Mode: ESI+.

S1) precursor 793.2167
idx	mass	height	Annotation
1	127.8612	3
2	331.1002	52	C12H20NaO9+
3	333.7573	5
4	333.7897	5
5	594.5226	4
6	612.4877	4
7	647.1578	100	C28H32NaO16+
8	793.2157	69	C34H42NaO20+ (precursor)
Result: [M+Na]+ of C34H42O20; a weak lead is COc1cc(-c2oc3cc(OC4OC(C)C(O)C(O)C4O)cc(O)c3c(=O)c2OC2OC(COC3OC(C)C(O)C(O)C3O)C(O)C(O)C2O)ccc1O or something close to it. Estimated probability 0.51. Eluted at 246 s.
Candidates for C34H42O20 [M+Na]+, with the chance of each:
- 26% COc1c(OC2OC(C)C(O)C(O)C2O)cc2oc(-c3ccc(O)cc3)c(OC3OC(COC4OC(C)C(O)C(O)C4O)C(O)C(O)C3O)c(=O)c2c1O
- 14% COc1cc(-c2oc3cc(OC4OC(C)C(O)C(O)C4O)cc(O)c3c(=O)c2OC2OC(COC3OC(C)C(O)C(O)C3O)C(O)C(O)C2O)ccc1O
- 3% COc1cc(-c2oc3cc(OC4OC(COC5OC(C)C(O)C(O)C5O)C(O)C(O)C4O)cc(O)c3c(=O)c2OC2OC(C)C(O)C(O)C2O)ccc1O
- 57% something else

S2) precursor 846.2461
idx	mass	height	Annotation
1	90.0493	2
2	106.0292	74
3	111.0449	3
4	121.9053	3
5	124.0396	11
6	129.0548	3
7	175.9515	2
8	189.8896	2
9	234.0761	8	C12H12NO4+
10	252.0875	22	C12H14NO5+
11	287.0552	100	C15H11O6+
12	296.0936	2
13	414.1412	4
14	433.1125	24	C21H21O10+
15	747.5414	4
Result: Tentative composition C39H44NO20+. Estimated probability 0.62. Eluted at 248 s.

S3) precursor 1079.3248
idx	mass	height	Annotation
1	145.0287	4	C9H5O2+
2	177.0548	100	C10H9O3+
3	287.0552	42	C15H11O6+
4	323.1127	14	C16H19O7+
5	433.1137	8	C21H21O10+
6	485.1658	7	C22H29O12+
Result: Ion formula C49H59O27+; adduct and structure open. Likely class: Flavonoids. A better scan would help confirm this. Estimated probability 0.95. Eluted at 250 s.

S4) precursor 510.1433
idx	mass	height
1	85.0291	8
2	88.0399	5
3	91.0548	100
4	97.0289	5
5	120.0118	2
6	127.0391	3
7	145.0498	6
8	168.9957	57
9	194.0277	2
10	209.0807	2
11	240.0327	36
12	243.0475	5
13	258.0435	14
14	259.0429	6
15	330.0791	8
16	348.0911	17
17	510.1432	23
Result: Neutral losses: C6H10O5 to 348.0911. Tentative formulas, best first: C23H28NO10S+, score 0.80. Under C23H28NO10S+: assigned ions: 330.0791 C17H16NO4S+, 259.0429 C14H11O3S+, 258.0435 C10H12NO5S+, 243.0475 C14H11O2S+, 240.0327 C10H10NO4S+, 168.9957 C7H5O3S+, 145.0498 C6H9O4+, 97.0289 C5H5O2+, 91.0548 C7H7+, 85.0291 C4H5O2+. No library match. Eluted at 251 s.

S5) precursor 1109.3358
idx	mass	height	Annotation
1	92.8936	4
2	175.0392	5	C10H7O3+
3	207.0655	100	C11H11O4+
4	287.0553	42	C15H11O6+
5	303.0522	5
6	333.7596	5
7	333.7939	8
8	353.1238	18	C17H21O8+
9	433.1115	11	C21H21O10+
10	746.2032	6
11	749.2319	4
Result: C50H61O28+; most likely C50H60O28 as [M+H]+. No structure assigned. Estimated probability 0.88. Eluted at 253 s.
Candidates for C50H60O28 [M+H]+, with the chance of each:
- 4% COc1cc(C=CC(=O)OCC2OC(OC3C(Oc4c(-c5ccc(O)cc5)oc5cc(OC6OC(C)C(O)C(O)C6O)cc(O)c5c4=O)OC(COC4OC(C)C(O)C(O)C4O)C(O)C3O)C(O)C(O)C2O)cc(OC)c1O (in silico)
- 3% COc1cc(C=CC(=O)OCC2OC(Oc3cc(O)c4c(=O)c(OC5OC(COC6OC(C)C(O)C(O)C6O)C(O)C(O)C5OC5OC(C)C(O)C(O)C5O)c(-c5ccc(O)cc5)oc4c3)C(O)C(O)C2O)cc(OC)c1O (in silico)
- 3% COc1cc(C=CC(=O)OCC2OC(OCC3OC(Oc4c(-c5ccc(O)cc5)oc5cc(OC6OC(C)C(O)C(O)C6O)cc(O)c5c4=O)C(OC4OC(C)C(O)C(O)C4O)C(O)C3O)C(O)C(O)C2O)cc(OC)c1O (in silico)
- 90% something else

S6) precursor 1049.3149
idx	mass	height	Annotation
1	83.0499	4	C5H7O+
2	85.0290	5	C4H5O2+
3	86.9470	3
4	129.0548	3
5	147.0443	100	C9H7O2+
6	195.2482	4
7	232.8781	3
8	238.1447	3
9	274.8324	3
10	287.0555	41	C15H11O6+
11	293.1025	11	C15H17O6+
12	303.0492	7	C15H11O7+
13	308.3035	3
14	309.0955	7
15	333.7619	8
16	333.8009	7
17	356.9655	4
18	455.1499	4	C28H23O6+
19	490.5955	4
20	550.5483	5
21	562.6178	4
22	613.1639	3
23	670.3686	5
Result: [M+H]+ of C48H56O26; a weak lead is CC1OC(Oc2cc(O)c3c(=O)c(OC4OC(C)C(O)C(OC5OC(COC(=O)C=Cc6ccc(O)cc6)C(O)C(O)C5O)C4OC4OC(CO)C(O)C(O)C4O)c(-c4ccc(O)cc4)oc3c2)C(O)C(O)C1O or something close to it. Estimated probability 0.52. Eluted at 257 s.

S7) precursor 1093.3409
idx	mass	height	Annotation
1	85.0291	4
2	111.0450	2
3	175.0393	8	C10H7O3+
4	177.0549	4	C10H9O3+
5	207.0655	100	C11H11O4+
6	287.0554	33	C15H11O6+
7	353.1237	16	C17H21O8+
8	356.0094	2
9	375.0558	2
10	398.3046	2
11	433.1125	6	C21H21O10+
Result: Tentative composition C50H61O27+. A better scan would help confirm this. Estimated probability 0.75. Eluted at 265 s.

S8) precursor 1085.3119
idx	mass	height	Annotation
1	224.2827	4
2	333.7613	7
3	333.7964	10
4	333.8331	7
5	507.1478	19
6	507.4479	4
7	627.0360	6	C29H16NaO15+
8	653.2054	100
9	670.4178	5
10	746.2475	5
11	886.3817	6
12	939.2540	29	C43H48NaO22+
13	1085.3082	77	C49H58NaO26+ (precursor)
Result: [M+Na]+ of C49H58O26; a weak lead is COc1cc(C=CC(=O)OC2C(COC3OC(C)C(O)C(O)C3O)OC(Oc3c(-c4ccc(O)cc4)oc4cc(OC5OC(C)C(O)C(O)C5O)cc(O)c4c3=O)C(OC3OC(C)C(O)C(O)C3O)C2O)ccc1O or something close to it. Likely class: Flavonoids. This ion alone may not settle the call. Estimated probability 0.52. Eluted at 266 s.

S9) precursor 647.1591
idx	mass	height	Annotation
1	116.8786	3
2	177.0551	4	C10H9O3+
3	183.8875	3
4	185.0424	12	C6H10NaO5+
5	306.1945	3
6	331.1004	100	C12H20NaO9+
7	339.0487	10
8	467.0050	4
9	469.3565	4
10	512.6816	3
Result: [M+Na]+ of C28H32O16; probably isorhamnetin-3-O-rutinoside, COc1cc(-c2oc3cc(O)cc(O)c3c(=O)c2OC2OC(COC3OC(C)C(O)C(O)C3O)C(O)C(O)C2O)ccc1O or a near isomer. Estimated probability 0.85. Eluted at 268 s.

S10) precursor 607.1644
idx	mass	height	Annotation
1	175.0007	2
2	185.0430	5	C6H10NaO5+
3	265.0483	2
4	282.0495	2
5	283.0583	6	C14H12NaO5+
6	337.0532	100	C13H14NaO9+
7	347.0956	2
8	445.1111	75	C20H22NaO10+
9	607.1638	80	C26H32NaO15+ (precursor)
Result: [M+Na]+ of C26H32O15; a weak lead is O=C(OCc1ccccc1)c1ccc(OC2OC(CO)C(O)C(O)C2O)c(OC2OC(CO)C(O)C(O)C2O)c1O or something close to it. Estimated probability 0.51. Eluted at 272 s.

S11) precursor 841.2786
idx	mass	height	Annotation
1	79.9066	6
2	85.0654	22	C5H9O+
3	137.0598	9	C8H9O2+
4	177.0544	47	C10H9O3+
5	231.1232	16	C11H19O5+
6	302.3430	6
7	303.0499	100	C15H11O7+
8	449.1076	24
9	541.3614	7
10	570.5810	9
Result: C36H50NaO21+; most likely C36H50O21 as [M+Na]+. No structure assigned. A better scan would help confirm this. Estimated probability 0.76. Eluted at 273 s.

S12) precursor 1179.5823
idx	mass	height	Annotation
1	83.0499	10	C5H7O+
2	85.0290	78	C4H5O2+
3	97.0289	37	C5H5O2+
4	97.0652	5	C6H9O+
5	109.0653	16	C7H9O+
6	111.0443	14	C6H7O2+
7	115.0393	24	C5H7O3+
8	115.0758	20	C6H11O2+
9	121.1013	5	C9H13+
10	127.0392	11	C6H7O3+
11	127.1120	5	C8H15O+
12	129.0549	59	C6H9O3+
13	133.0497	5	C5H9O4+
14	145.0498	8	C6H9O4+
15	147.0654	25	C6H11O4+
16	155.0858	5	C12H11+
17	167.1070	17	C10H15O2+
18	171.0652	7	C8H11O4+
19	173.0964	6	C12H13O+
20	225.0759	20	C11H13O5+
21	239.0918	8	C12H15O5+
22	243.0862	11	C11H15O6+
23	251.1790	19	C19H23+
24	255.0871	4	C12H15O6+
25	261.0978	4	C11H17O7+
26	269.1903	47	C19H25O+
27	279.1075	8	C11H19O8+
28	287.2007	100	C19H27O2+
29	293.1234	9	C12H21O8+
30	309.1181	7	C12H21O9+
31	413.3075	7	C27H41O3+
32	431.3155	25	C27H43O4+
33	433.2609	5	C25H37O6+
34	747.5453	5	C44H75O9+
35	1017.5190	14
36	1179.5872	6	C56H91O26+ (precursor)
Result: Tentative composition C56H91O26+. Estimated probability 0.84. Eluted at 274 s.

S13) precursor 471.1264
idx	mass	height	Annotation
1	77.0589	1	C3H9O2+
2	81.0706	1	C6H9+
3	82.9164	1
4	83.0498	1	C5H7O+
5	85.0293	1	C4H5O2+
6	95.0500	1	C6H7O+
7	109.0295	1	C6H5O2+
8	127.0763	1	C7H11O2+
9	133.1462	1
10	139.0391	3	C7H7O3+
11	141.0549	1	C7H9O3+
12	147.0446	2	C9H7O2+
13	162.8882	1
14	169.0497	2	C8H9O4+
15	170.0579	1
16	171.0658	1	C8H11O4+
17	177.0551	2	C10H9O3+
18	185.0417	4	C6H10NaO5+
19	273.1852	1
20	291.0866	1	C15H15O6+
21	291.1956	4
22	303.0506	6	C15H11O7+
23	308.0670	2	C16H13NaO5+•
24	309.0728	13	C16H14NaO5+
25	333.7775	1
26	333.8112	2
27	333.8448	1
28	439.0674	3
29	471.1278	100	C22H24NaO10+ (precursor)
Result: C22H24NaO10+; most likely C22H24O10 as [M+Na]+. No structure assigned. Estimated probability 0.76. Eluted at 277 s.

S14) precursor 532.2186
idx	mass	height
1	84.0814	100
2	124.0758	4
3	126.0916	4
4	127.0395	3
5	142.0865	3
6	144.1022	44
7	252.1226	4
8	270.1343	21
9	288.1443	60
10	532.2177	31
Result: Tentative formulas, best first: C27H34NO10+, score 0.76; C28H38NO5S2+, score 0.08. Under C27H34NO10+: fragment formulas: 288.1443 C13H22NO6+, 270.1343 C13H20NO5+. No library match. Eluted at 279 s.

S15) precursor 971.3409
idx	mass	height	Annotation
1	83.0452	3
2	83.0499	9	C5H7O+
3	85.0290	6	C4H5O2+
4	85.0653	11	C5H9O+
5	111.0444	10	C6H7O2+
6	129.0549	7	C6H9O3+
7	213.1123	100	C11H17O4+
8	231.1233	20	C11H19O5+
9	287.0552	60	C15H11O6+
10	433.1131	15	C21H21O10+
11	435.3258	3
12	453.3364	6	C30H45O3+
13	483.0343	2
14	523.1802	2
15	747.4067	4
16	775.2870	2
17	798.0912	2
18	851.5373	2
Result: C44H59O24+; most likely C44H58O24 as [M+H]+. No structure assigned. Estimated probability 0.86. Eluted at 281 s.

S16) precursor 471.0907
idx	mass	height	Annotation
1	97.0291	1
2	147.0434	2	C9H7O2+
3	177.0546	1	C10H9O3+
4	185.0424	23	C6H10NaO5+
5	291.0890	1
6	291.1952	1
7	303.0510	1	C15H11O7+
8	308.0309	4	C15H9NaO6+•
9	309.0371	14	C15H10NaO6+
10	309.0702	1
11	331.2990	1
12	471.0897	100	C21H20NaO11+ (precursor)
Result: [M+Na]+ of C21H20O11; a weak lead is Kaempferol-3-O-glucoside, O=c1c(OC2OC(CO)C(O)C(O)C2O)c(-c2ccc(O)cc2)oc2cc(O)cc(O)c12 or something close to it. Likely class: Flavonoids. Estimated probability 0.65. Eluted at 282 s.
Candidates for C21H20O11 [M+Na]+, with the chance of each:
- 65% Kaempferol-3-O-glucoside, O=c1c(OC2OC(CO)C(O)C(O)C2O)c(-c2ccc(O)cc2)oc2cc(O)cc(O)c12
- 5% kaempferol 3-O-glucofuranoside, O=c1c(OC2OC(C(O)CO)C(O)C2O)c(-c2ccc(O)cc2)oc2cc(O)cc(O)c12
- 30% something else

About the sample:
Organism: Melilotus officinalis
MS platform: Orbitrap Fusion
Setting: botanical garden, adult live plants
Material: stem
Study: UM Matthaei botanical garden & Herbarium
